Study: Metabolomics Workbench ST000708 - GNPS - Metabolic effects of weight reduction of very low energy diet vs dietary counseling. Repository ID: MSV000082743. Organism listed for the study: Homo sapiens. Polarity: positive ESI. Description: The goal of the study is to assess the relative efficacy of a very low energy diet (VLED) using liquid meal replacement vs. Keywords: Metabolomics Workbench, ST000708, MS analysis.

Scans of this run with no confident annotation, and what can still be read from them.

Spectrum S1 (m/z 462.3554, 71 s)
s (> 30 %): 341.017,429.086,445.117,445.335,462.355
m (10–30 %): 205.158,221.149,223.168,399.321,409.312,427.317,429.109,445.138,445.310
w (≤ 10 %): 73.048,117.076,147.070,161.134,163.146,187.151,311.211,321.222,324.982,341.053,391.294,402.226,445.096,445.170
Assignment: Tentative composition C28H48NO4+. A better scan would help confirm this.

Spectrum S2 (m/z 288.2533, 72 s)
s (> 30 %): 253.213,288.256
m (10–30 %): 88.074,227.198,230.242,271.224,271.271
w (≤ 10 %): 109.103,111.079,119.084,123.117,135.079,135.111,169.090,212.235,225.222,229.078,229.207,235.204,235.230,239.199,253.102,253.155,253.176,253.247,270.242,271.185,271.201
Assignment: No confident match or formula.

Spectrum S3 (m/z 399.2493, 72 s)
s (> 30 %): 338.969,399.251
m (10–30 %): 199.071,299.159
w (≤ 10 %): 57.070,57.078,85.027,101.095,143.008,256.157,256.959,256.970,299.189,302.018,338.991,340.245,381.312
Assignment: The ion is C18H40O7P+. A better scan would help confirm this.

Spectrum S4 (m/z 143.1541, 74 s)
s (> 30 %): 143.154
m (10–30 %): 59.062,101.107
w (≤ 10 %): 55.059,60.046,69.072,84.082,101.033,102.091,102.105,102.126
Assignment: Tentative composition C8H19N2+. This ion alone may not settle the call.

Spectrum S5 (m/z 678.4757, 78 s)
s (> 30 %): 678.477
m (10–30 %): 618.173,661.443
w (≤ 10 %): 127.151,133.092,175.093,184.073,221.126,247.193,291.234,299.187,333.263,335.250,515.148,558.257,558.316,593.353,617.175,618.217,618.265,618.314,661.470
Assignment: Tentative composition C35H68NO11+. A better scan would help confirm this.

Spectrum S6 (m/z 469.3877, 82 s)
s (> 30 %): 415.357 [C28H47O2+],433.365 [C28H49O3+],469.387 [C28H53O5+ (precursor)]
m (10–30 %): 291.229,349.164,367.355 [C24H47O2+],397.343 [C28H45O+],451.383
w (≤ 10 %): 81.071,135.115,147.116,149.131,153.127,189.164,245.220,277.216,299.271,303.274,309.239,309.253,321.281,331.335 [C24H43+],349.348,379.344,387.353,391.350,405.366,409.183
Assignment: Ion C28H53O5+, likely [M+H]+ of C28H52O5; structure open.

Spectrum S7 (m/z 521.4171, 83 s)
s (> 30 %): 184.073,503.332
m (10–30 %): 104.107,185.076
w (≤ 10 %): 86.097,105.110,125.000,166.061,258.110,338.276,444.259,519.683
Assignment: By mass alone: 104.107 C5H14NO+, 86.097 C5H12N+. Possible markers: 104.107 (choline).

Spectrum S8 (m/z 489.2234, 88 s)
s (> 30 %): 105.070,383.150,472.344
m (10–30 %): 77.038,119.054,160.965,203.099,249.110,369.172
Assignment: By mass alone: 105.070 C8H9+, 77.038 C6H5+.

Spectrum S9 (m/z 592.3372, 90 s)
s (> 30 %): 533.263 [C27H43NaO7P+],592.336 [C30H52NNaO7P+ (precursor)]
w (≤ 10 %): 104.107 [C5H14NO+],146.981,184.072,279.232 [C18H31O2+],409.274 [C27H37O3+],459.258,478.339,518.321,526.292,532.321,534.275,534.299,534.319,539.404,557.457,557.495,574.329,575.464
Assignment: Ion C30H52NNaO7P+, likely [M+Na]+ of C30H52NO7P; structure open.

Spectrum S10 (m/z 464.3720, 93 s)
s (> 30 %): 205.159 [C14H21O+],223.169 [C14H23O2+],411.323 [C28H43O2+],429.341,447.344 [C28H47O4+],464.374 [C28H50NO4+ (precursor)]
m (10–30 %): 135.079 [C9H11O+],149.094,163.145,187.146,401.334,447.116,447.154
w (≤ 10 %): 93.071,107.087,109.104,121.100 [C9H13+],131.085 [C10H11+],133.099,137.094,145.100,153.083,167.108,185.136,239.175,313.220,385.298,431.076
Assignment: Tentative composition C28H50NO4+. A better scan would help confirm this.

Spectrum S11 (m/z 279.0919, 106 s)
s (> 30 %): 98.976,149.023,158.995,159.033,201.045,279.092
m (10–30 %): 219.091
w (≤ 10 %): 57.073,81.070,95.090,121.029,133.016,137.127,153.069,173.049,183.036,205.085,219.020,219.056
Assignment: The ion is C18H16OP+. Some main peaks are unassigned, so the spectrum may be mixed.

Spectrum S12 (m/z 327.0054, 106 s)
s (> 30 %): 98.984,174.992,251.000,327.010
m (10–30 %): 152.061
w (≤ 10 %): 67.066,77.038,80.974,151.053,215.018,215.034,229.101,233.034,251.046,295.224,310.177
Assignment: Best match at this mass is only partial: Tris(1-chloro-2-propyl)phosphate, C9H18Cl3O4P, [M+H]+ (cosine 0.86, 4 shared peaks). By mass alone: 77.038 C6H5+.

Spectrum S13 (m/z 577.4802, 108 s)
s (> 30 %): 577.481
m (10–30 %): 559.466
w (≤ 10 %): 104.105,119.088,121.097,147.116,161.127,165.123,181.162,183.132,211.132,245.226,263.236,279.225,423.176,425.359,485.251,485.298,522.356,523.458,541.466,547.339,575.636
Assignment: Tentative composition C36H65O5+.

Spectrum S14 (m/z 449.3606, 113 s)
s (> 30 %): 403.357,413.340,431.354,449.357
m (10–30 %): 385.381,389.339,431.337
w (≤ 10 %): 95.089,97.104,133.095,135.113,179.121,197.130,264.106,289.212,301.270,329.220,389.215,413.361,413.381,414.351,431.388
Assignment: Mass differences fit 2 H2O to 413.340, C2H4O2 to 389.339.

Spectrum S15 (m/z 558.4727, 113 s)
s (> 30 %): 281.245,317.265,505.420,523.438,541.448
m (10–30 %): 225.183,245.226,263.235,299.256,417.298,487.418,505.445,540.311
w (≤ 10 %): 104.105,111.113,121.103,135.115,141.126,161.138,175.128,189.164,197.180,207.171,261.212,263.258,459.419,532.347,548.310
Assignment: Mass differences fit NH3 to 541.448, H2O + NH3 to 523.438. By mass alone: 161.138 C6H17N4O+.

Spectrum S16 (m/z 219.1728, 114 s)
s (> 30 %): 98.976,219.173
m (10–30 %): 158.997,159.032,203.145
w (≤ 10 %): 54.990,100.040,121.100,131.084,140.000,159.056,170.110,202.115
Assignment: Tentative composition C15H23O+. This spectrum alone may not be enough to confirm it. Some main peaks are unassigned, so the spectrum may be mixed.

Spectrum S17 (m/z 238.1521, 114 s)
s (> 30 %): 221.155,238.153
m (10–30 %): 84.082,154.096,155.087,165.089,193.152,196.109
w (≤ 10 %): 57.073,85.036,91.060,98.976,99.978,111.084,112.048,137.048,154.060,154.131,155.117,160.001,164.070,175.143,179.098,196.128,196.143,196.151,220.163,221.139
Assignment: Mass differences fit C2H2O to 196.143.

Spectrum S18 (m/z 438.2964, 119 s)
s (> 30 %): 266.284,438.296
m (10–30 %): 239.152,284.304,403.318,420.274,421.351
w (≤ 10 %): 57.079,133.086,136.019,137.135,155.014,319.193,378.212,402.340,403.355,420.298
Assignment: Tentative composition C21H45NO6P+.

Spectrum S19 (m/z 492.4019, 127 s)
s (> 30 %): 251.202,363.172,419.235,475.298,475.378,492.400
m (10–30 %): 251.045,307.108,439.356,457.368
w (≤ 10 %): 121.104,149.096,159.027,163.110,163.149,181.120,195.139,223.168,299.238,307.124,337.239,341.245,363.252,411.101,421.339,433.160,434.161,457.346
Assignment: Mass differences fit NH3 to 475.378. By mass alone: 163.149 C12H19+.
